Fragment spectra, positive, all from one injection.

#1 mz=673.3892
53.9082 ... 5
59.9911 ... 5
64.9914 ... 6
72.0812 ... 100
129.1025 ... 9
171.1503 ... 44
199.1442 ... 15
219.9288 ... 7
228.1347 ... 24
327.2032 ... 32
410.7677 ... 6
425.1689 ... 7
Low-mass fragments fit 129.1025 C6H13N2O+, 72.0812 C4H10N+. No confident formula. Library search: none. Eluted at 2.2 min.

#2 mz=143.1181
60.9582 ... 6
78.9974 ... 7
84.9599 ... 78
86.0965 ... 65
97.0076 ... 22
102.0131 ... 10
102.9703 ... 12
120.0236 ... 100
Ion C7H15N2O+, likely [M+H]+ of C7H14N2O; structure open. Some main peaks are unassigned, so the spectrum may be mixed. Eluted at 2.5 min.

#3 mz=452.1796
70.0655 ... 23 (C4H8N+)
72.0810 ... 12 (C4H10N+)
84.0809 ... 12 (C5H10N+)
86.0965 ... 100 (C5H12N+)
107.1311 ... 6
110.0713 ... 8 (C5H8N3+)
120.0808 ... 10 (C8H10N+)
129.1025 ... 7 (C6H13N2O+)
258.0551 ... 6
261.0845 ... 10 (C11H14N2NaO4+)
290.3162 ... 6
295.1587 ... 6
305.1107 ... 13 (C13H18N2NaO5+)
452.1795 ... 20 (C22H27N3NaO6+ precursor)
Tentatively Thr-Tyr-Phe, CC(O)C(N)C(=O)NC(Cc1ccc(O)cc1)C(=O)NC(Cc1ccccc1)C(=O)O or a related isomer (C22H27N3O6, [M+Na]+). Another ion of the same compound would help confirm this. Confidence 0.69. Eluted at 2.7 min.

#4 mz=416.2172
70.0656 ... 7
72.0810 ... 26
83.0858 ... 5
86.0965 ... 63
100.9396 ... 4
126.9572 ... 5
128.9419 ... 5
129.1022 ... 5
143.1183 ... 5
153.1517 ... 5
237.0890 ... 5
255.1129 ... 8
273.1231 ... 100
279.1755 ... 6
Low-mass fragments fit 129.1022 C6H13N2O+, 86.0965 C5H12N+, 72.0810 C4H10N+, 70.0656 C4H8N+. Often a marker: 86.0965 (leucine or isoleucine immonium); isomers are possible. Ranked ion formulas (unconfirmed): C22H30N3O5+, score 0.29. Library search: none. Eluted at 3.0 min.

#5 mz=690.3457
63.9457 ... 6
70.0654 ... 100 (C4H8N+)
72.0809 ... 29 (C4H10N+)
73.8777 ... 6
86.0963 ... 10 (C5H12N+)
143.9568 ... 7
169.1333 ... 40 (C9H17N2O+)
385.1849 ... 9 (C19H29O8+)
Ion C32H48N7O10+, likely [M+H]+ of C32H47N7O10; structure open. Likely class: Carboxylic acids and derivatives. A better scan would help confirm this. Confidence 0.88. Eluted at 3.0 min.
Chance of each structure for C32H47N7O10 [M+H]+: CC(C)C(N)C(=O)NC(CC(=O)O)C(=O)N1CCCC1C(=O)NC(C(=O)NC(CC(N)=O)C(=O)NC(Cc1ccccc1)C(=O)O)C(C)C (in silico) (17%) | something else (83%)

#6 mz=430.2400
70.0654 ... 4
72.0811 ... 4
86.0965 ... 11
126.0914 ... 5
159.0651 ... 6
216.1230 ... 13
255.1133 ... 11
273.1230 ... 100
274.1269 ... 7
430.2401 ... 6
Low-mass fragments fit 126.0914 C7H12NO+, 86.0965 C5H12N+. No confident formula. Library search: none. Eluted at 3.1 min.

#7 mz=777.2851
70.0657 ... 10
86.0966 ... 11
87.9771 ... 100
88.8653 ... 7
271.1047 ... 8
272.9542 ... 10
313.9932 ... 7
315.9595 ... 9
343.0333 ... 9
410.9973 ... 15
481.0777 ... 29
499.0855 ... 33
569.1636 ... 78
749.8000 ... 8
Low-mass fragments fit 86.0966 C5H12N+, 70.0657 C4H8N+. No confident formula. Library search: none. Eluted at 4.0 min.

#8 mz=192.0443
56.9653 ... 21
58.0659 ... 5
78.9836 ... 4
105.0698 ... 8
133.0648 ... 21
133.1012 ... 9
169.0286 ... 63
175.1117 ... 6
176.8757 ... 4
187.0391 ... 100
No confident formula. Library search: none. Eluted at 4.1 min.

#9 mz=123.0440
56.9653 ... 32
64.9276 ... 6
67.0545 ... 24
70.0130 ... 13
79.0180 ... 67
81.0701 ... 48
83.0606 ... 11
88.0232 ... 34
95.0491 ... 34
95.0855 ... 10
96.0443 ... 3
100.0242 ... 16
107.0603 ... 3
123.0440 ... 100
Ion C7H7O2+, likely [M+H]+ of C7H6O2; structure open. Eluted at 4.2 min.

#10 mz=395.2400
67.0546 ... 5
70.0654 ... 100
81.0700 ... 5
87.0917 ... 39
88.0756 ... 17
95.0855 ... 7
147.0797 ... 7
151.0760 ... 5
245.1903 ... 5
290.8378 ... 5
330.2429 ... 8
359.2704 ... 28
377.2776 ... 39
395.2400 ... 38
Low-mass fragments fit 95.0855 C7H11+, 88.0756 C4H10NO+, 87.0917 C4H11N2+, 70.0654 C4H8N+. Often a marker: 70.0654 (proline immonium); isomers are possible. No confident formula. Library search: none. Eluted at 4.5 min.

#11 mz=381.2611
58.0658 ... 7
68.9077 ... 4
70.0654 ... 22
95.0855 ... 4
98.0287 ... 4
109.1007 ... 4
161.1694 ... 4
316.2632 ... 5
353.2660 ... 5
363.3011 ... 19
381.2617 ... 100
Neutral losses: CO to 353.2660. Low-mass fragments fit 109.1007 C8H13+, 95.0855 C7H11+, 70.0654 C4H8N+, 58.0658 C3H8N+. Often a marker: 70.0654 (proline immonium); isomers are possible. No confident formula. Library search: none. Eluted at 4.6 min.

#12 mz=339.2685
81.0702 ... 12 (C6H9+)
83.0856 ... 7 (C6H11+)
95.0859 ... 8 (C7H11+)
107.0859 ... 7 (C8H11+)
109.1010 ... 6 (C8H13+)
133.1014 ... 6 (C10H13+)
147.1168 ... 7 (C11H15+)
149.1326 ... 6 (C11H17+)
159.1175 ... 9 (C12H15+)
161.1332 ... 6 (C12H17+)
180.1024 ... 9
265.1962 ... 7 (C20H25+ (loss of C4H10O))
321.2577 ... 100 (C24H33+ (loss of H2O))
322.2629 ... 8
Best ion formula, uncertain: C24H35O+. Confidence 0.59. Eluted at 5.2 min.
Chance of each structure: CC12CCC(O)CC1=CC(O)C1C2CCC2(C)C(C3=CCCC3)CCC12 as [M+H-H2O]+ (10%) | C#CCC(C)C1CC=C2C3=C(CCC21C)C1(C)CCC(O)CC1CC3 as [M+H]+ (7%) | C=CC(=CC)C1=CCC2C3CC=C4CC(O)CCC4(C)C3CCC12C as [M+H]+ (3%) | something else (80%)

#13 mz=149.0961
62.8960 ... 1
65.0390 ... 1 (C5H5+ (loss of C5H8O))
79.0544 ... 3 (C6H7+ (loss of C4H6O))
81.0700 ... 2 (C6H9+ (loss of C4H4O))
91.0541 ... 3 (C7H7+ (loss of C3H6O))
93.0699 ... 16 (C7H9+ (loss of C3H4O))
105.0334 ... 7 (C7H5O+ (loss of C3H8))
105.0699 ... 7 (C8H9+ (loss of C2H4O))
107.0853 ... 2 (C8H11+ (loss of C2H2O))
121.0284 ... 8
121.1011 ... 17 (C9H13+ (loss of CO))
149.0961 ... 100 (C10H13O+ precursor)
Ion C10H13O+, likely [M+H]+ of C10H12O; structure open. Confidence 0.72. Eluted at 5.9 min.
Chance of each structure for C10H12O [M+H]+: Mesitaldehyde, Cc1cc(C)c(C=O)c(C)c1 (11%) | Cuminaldehyde, CC(C)c1ccc(C=O)cc1 (3%) | 2,4,5-trimethylbenzaldehyde, Cc1cc(C)c(C=O)cc1C (3%) | something else (83%)

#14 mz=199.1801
70.0651 ... 5 (C4H8N+)
74.0966 ... 100 (C4H12N+)
75.9455 ... 6
76.9333 ... 7
100.0754 ... 36 (C5H10NO+ (loss of C6H13N))
113.8471 ... 5
115.9643 ... 7
116.9618 ... 18
117.9595 ... 37
134.9725 ... 9
135.9704 ... 19
199.1808 ... 31 (C11H23N2O+ precursor)
Ion C11H23N2O+, likely [M+H]+ of C11H22N2O; structure open. Likely class: Organic carbonic acids and derivatives. Confidence 0.76. Eluted at 5.9 min.
Chance of each structure for C11H22N2O [M+H]+: 3-cyclohexyl-1,1-diethylurea, CCN(CC)C(=O)NC1CCCCC1 (49%) | something else (51%)

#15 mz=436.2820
56.0499 ... 8 (C3H6N+)
67.0546 ... 11 (C5H7+)
69.0703 ... 10 (C5H9+)
81.0700 ... 23 (C6H9+)
83.0855 ... 23 (C6H11+)
95.0855 ... 33 (C7H11+)
97.1009 ... 7 (C7H13+)
98.9841 ... 11 (H4O4P+)
109.1014 ... 18 (C8H13+)
155.0107 ... 27 (C3H8O5P+)
264.2683 ... 100 (C18H34N+)
282.2791 ... 82 (C18H36NO+)
418.2718 ... 33 (C21H41NO5P+ (loss of H2O))
436.2808 ... 27 (C21H43NO6P+ precursor)
Tentatively the lipid LPE O-16:2 (C21H42NO6P, [M+H]+). Confidence 0.68. Eluted at 6.0 min.

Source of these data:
Sample origin: Rattus norvegicus
MS platform: Q Exactive
Preparation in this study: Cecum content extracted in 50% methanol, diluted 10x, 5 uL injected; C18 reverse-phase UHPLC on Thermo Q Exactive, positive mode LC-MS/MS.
Sample: material: cecum; method: C18 reverse phase, positive mode, Q Exactive; setting: site MI; extract: 50% MeOH
Dataset: CMI - SEED - Cecum Metabolomics
Keywords: rat, cecum, SEED, CMI
